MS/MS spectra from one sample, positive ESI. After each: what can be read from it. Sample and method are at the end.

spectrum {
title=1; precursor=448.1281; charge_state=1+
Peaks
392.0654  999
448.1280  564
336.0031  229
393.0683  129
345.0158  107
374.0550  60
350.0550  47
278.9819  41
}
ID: Likely metal adduct ion. It comes off at 4.9 min.

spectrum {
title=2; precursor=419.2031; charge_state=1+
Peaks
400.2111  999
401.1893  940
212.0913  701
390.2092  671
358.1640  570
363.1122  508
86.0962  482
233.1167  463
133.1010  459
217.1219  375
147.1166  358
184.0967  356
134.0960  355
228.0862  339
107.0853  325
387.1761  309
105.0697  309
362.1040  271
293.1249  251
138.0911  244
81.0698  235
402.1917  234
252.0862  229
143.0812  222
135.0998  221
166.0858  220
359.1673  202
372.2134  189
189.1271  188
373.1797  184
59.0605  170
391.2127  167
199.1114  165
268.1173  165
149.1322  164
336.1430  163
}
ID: Precursor loses CH4O to 387.1761. Fragments with one fitting formula: 149.1322 C11H17+, 147.1166 C11H15+, 143.0812 C6H11N2O2+, 138.0911 C8H12NO+, 134.0960 C9H12N+, 107.0853 C8H11+, 105.0697 C8H9+, 86.0962 C5H12N+, 81.0698 C6H9+, 59.0605 C2H7N2+. Often a marker: 86.0962 (leucine or isoleucine immonium); isomers are possible. It comes off at 4.9 min.

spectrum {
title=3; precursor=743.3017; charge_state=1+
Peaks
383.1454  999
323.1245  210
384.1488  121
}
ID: Ion formula probably C40H48NaO12+. It comes off at 4.9 min.
Peak formulas, by exact mass: m/z 323.1245 C18H20NaO4+; m/z 383.1454 C20H24NaO6+

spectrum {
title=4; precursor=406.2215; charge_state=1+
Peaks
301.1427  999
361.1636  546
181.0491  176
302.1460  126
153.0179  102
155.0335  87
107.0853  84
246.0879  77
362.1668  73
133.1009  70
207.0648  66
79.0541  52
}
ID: Ion formula probably C22H32NO6+. It comes off at 4.9 min.
Peak formulas, by exact mass: m/z 79.0541 C6H7+; m/z 107.0853 C8H11+; m/z 153.0179 C7H5O4+; m/z 155.0335 C7H7O4+; m/z 181.0491 C9H9O4+; m/z 207.0648 C11H11O4+ (C11H21NO2 lost); m/z 301.1427 C18H21O4+ (C4H11NO2 lost); m/z 361.1636 C20H25O6+ (C2H7N lost)

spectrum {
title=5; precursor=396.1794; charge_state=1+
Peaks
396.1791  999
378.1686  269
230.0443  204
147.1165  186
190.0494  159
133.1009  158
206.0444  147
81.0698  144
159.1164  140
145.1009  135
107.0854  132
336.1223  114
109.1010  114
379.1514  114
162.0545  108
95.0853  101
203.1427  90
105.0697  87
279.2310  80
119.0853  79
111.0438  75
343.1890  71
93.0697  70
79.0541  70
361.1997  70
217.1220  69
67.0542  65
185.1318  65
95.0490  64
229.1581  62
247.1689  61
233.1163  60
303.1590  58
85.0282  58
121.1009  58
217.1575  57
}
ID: Ion formula probably C23H26NO5+. It comes off at 5.0 min.
Peak formulas, by exact mass: m/z 67.0542 C5H7+; m/z 79.0541 C6H7+; m/z 81.0698 C6H9+; m/z 85.0282 C4H5O2+; m/z 93.0697 C7H9+; m/z 95.0490 C6H7O+; m/z 95.0853 C7H11+; m/z 105.0697 C8H9+; m/z 107.0854 C8H11+; m/z 109.1010 C8H13+; m/z 111.0438 C6H7O2+; m/z 119.0853 C9H11+; m/z 121.1009 C9H13+; m/z 145.1009 C11H13+; m/z 147.1165 C11H15+; m/z 159.1164 C12H15+; m/z 162.0545 C9H8NO2+; m/z 185.1318 C14H17+; m/z 190.0494 C10H8NO3+; m/z 203.1427 C14H19O+ (C9H7NO4 lost); m/z 206.0444 C10H8NO4+ (C13H18O lost); m/z 217.1220 C14H17O2+ (C9H9NO3 lost); m/z 217.1575 C15H21O+ (C8H5NO4 lost); m/z 229.1581 C16H21O+ (C7H5NO4 lost); m/z 230.0443 C12H8NO4+ (C11H18O lost); m/z 233.1163 C14H17O3+ (C9H9NO2 lost); m/z 303.1590 C18H23O4+ (C5H3NO lost); m/z 336.1223 C20H18NO4+ (C3H8O lost); m/z 378.1686 C23H24NO4+ (H2O lost); m/z 396.1791 precursor

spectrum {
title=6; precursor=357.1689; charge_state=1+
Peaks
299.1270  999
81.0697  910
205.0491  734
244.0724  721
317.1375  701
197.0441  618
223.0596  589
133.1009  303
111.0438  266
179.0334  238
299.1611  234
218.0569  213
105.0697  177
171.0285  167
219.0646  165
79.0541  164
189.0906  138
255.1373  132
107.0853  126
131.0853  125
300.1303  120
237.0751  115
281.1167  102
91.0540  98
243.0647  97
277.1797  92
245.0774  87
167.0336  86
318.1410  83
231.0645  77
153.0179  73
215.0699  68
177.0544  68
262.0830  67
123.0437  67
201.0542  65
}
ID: Ion formula C21H25O5+; adduct and structure open. A better scan would help confirm this. It comes off at 5.0 min.
Peak formulas, by exact mass: m/z 79.0541 C6H7+; m/z 81.0697 C6H9+; m/z 91.0540 C7H7+; m/z 105.0697 C8H9+; m/z 107.0853 C8H11+; m/z 111.0438 C6H7O2+; m/z 123.0437 C7H7O2+; m/z 131.0853 C10H11+; m/z 153.0179 C7H5O4+; m/z 167.0336 C8H7O4+ (C13H18O lost); m/z 171.0285 C7H7O5+ (C14H18 lost); m/z 177.0544 C10H9O3+ (C11H16O2 lost); m/z 179.0334 C9H7O4+ (C12H18O lost); m/z 189.0906 C12H13O2+ (C9H12O3 lost); m/z 197.0441 C9H9O5+ (C12H16 lost); m/z 201.0542 C12H9O3+ (C9H16O2 lost); m/z 205.0491 C11H9O4+ (C10H16O lost); m/z 215.0699 C13H11O3+ (C8H14O2 lost); m/z 218.0569 C12H10O4+•; m/z 219.0646 C12H11O4+ (C9H14O lost); m/z 223.0596 C11H11O5+ (C10H14 lost); m/z 231.0645 C13H11O4+ (C8H14O lost); m/z 237.0751 C12H13O5+ (C9H12 lost); m/z 243.0647 C14H11O4+ (C7H14O lost); m/z 244.0724 C14H12O4+•; m/z 255.1373 C17H19O2+ (C4H6O3 lost); m/z 281.1167 C18H17O3+ (C3H8O2 lost); m/z 299.1270 C18H19O4+ (C3H6O lost); m/z 317.1375 C18H21O5+ (C3H4 lost)

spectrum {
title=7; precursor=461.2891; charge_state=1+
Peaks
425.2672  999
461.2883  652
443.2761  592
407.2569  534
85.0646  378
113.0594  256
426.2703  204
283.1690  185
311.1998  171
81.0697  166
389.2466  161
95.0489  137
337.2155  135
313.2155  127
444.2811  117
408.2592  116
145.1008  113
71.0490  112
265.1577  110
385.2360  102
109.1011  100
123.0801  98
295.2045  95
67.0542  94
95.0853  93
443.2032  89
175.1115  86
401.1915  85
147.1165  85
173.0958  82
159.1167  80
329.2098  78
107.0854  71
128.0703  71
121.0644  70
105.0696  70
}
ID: Ion C27H41O6+, likely [M+H]+ of C27H40O6; structure open. It comes off at 5.0 min.
Peak formulas, by exact mass: m/z 67.0542 C5H7+; m/z 71.0490 C4H7O+; m/z 81.0697 C6H9+; m/z 85.0646 C5H9O+; m/z 95.0489 C6H7O+; m/z 95.0853 C7H11+; m/z 105.0696 C8H9+; m/z 107.0854 C8H11+; m/z 109.1011 C8H13+; m/z 113.0594 C6H9O2+; m/z 121.0644 C8H9O+; m/z 123.0801 C8H11O+; m/z 145.1008 C11H13+; m/z 147.1165 C11H15+; m/z 159.1167 C12H15+; m/z 173.0958 C12H13O+; m/z 175.1115 C12H15O+; m/z 283.1690 C19H23O2+ (C8H18O4 lost); m/z 295.2045 C21H27O+ (C6H14O5 lost); m/z 311.1998 C21H27O2+ (C6H14O4 lost); m/z 313.2155 C21H29O2+ (C6H12O4 lost); m/z 329.2098 C21H29O3+ (C6H12O3 lost); m/z 385.2360 C24H33O4+ (C3H8O2 lost); m/z 389.2466 C27H33O2+ (H8O4 lost); m/z 407.2569 C27H35O3+ (3 H2O lost); m/z 425.2672 C27H37O4+ (2 H2O lost); m/z 461.2883 precursor

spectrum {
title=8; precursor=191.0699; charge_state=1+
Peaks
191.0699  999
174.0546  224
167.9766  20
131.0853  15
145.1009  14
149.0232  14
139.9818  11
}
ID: Ion formula probably C11H11O3+. A better scan would help confirm this. It comes off at 5.0 min.

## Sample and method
Organism or sample type: Alternaria
Acquired on: Q Exactive
Preparation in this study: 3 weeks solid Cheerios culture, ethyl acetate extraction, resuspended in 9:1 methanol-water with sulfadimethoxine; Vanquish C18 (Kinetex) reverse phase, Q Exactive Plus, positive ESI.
Material: fungal culture extract
Time: 3 weeks
Method: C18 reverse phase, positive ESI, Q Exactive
Extract: ethyl acetate
Project: Chemical and Genetic Fungal Diversity
